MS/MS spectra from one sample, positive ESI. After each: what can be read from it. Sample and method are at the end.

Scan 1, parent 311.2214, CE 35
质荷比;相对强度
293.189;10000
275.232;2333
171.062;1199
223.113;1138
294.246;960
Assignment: Ion formula C18H31O4+; adduct and structure open. This scan alone may not settle the call. Much of the strong signal is not assigned to this ion. Retention 37.5 min.

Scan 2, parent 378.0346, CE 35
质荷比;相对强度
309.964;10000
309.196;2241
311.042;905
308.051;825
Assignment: Reads as inorganic or metal-containing ion. This scan alone may not settle the call. Retention 37.5 min.

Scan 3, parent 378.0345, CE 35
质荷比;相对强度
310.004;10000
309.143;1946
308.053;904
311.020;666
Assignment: Reads as inorganic or metal-containing ion. This scan alone may not settle the call. Retention 37.6 min.

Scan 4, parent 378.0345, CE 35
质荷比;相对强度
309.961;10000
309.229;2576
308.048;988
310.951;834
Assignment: Reads as inorganic or metal-containing ion. This scan alone may not settle the call. Retention 37.5 min.

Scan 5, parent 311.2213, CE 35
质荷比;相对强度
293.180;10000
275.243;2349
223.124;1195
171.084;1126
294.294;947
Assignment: Ion formula C18H31O4+; adduct and structure open. This scan alone may not settle the call. Much of the strong signal is not assigned to this ion. Retention 37.5 min.

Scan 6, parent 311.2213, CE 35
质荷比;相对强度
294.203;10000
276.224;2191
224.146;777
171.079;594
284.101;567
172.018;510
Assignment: Ion formula C18H31O4+; adduct and structure open. This scan alone may not settle the call. Much of the strong signal is not assigned to this ion. Retention 37.5 min.

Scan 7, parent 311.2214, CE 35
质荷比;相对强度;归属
293.213;10000;C18H29O3+ (H2O lost)
275.223;2249;
223.119;1265;
171.054;1214;
294.222;942;
282.018;440;
Assignment: C18H31O4+; most likely C18H30O4 as [M+H]+. No structure assigned. This scan alone may not settle the call. Retention 37.6 min.

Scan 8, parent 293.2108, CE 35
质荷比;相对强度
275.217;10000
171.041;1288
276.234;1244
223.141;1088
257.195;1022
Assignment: Ion formula C18H29O3+; adduct and structure open. This ion alone may not settle the call. Much of the strong signal is not assigned to this ion. Retention 37.5 min.

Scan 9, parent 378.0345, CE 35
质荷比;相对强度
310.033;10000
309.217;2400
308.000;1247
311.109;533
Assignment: Reads as inorganic or metal-containing ion. This scan alone may not settle the call. Retention 37.6 min.

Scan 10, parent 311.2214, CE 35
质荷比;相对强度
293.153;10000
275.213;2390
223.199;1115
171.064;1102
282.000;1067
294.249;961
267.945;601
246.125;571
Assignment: Ion formula C18H31O4+; adduct and structure open. This scan alone may not settle the call. Much of the strong signal is not assigned to this ion. Retention 37.6 min.

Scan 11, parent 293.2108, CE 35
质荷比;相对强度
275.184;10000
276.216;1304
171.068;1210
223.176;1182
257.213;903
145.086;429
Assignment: Ion formula C18H29O3+; adduct and structure open. This ion alone may not settle the call. Much of the strong signal is not assigned to this ion. Retention 37.5 min.

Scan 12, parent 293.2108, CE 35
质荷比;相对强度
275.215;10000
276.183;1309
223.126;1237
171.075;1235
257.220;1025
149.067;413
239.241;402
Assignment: Ion formula C18H29O3+; adduct and structure open. This ion alone may not settle the call. Much of the strong signal is not assigned to this ion. Retention 37.4 min.

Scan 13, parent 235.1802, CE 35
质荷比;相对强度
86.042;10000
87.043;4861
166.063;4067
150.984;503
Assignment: Best ion formula, uncertain: C14H23N2O+. Much of the strong signal is not assigned to this ion. Retention 37.5 min.

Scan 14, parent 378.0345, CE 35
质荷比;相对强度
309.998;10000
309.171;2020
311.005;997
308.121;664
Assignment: Reads as inorganic or metal-containing ion. This scan alone may not settle the call. Retention 37.5 min.

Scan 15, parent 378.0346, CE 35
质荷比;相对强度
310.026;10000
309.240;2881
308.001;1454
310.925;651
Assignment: Reads as inorganic or metal-containing ion. This scan alone may not settle the call. Retention 37.6 min.

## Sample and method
Listed for the study as a whole: Jatropha curcas, blank sample
MS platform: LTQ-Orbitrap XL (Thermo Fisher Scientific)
Sample metadata: isolate: KDRI2022_SE15_JC0001; dev stage: stage 1 (female flower-buds); tissue: fruit; organism: Jatropha curcas
Data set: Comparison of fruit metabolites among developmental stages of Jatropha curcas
